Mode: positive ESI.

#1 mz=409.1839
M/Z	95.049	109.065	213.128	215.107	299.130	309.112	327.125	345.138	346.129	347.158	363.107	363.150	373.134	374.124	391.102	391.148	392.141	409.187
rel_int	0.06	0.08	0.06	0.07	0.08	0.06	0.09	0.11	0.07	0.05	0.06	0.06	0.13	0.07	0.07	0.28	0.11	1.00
Fragments with one fitting formula: 109.065 C7H9O+, 95.049 C6H7O+. Formula: undetermined. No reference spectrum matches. Observed at 3.7 min.

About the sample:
Source given for the study: environmental samples
Acquired on: Q Exactive
Material: reef water dissolved organic matter
Setting: coral reef
Project: Moorea2021 Diel PearlJam Recharge
Keywords: Coral reefs, DOM
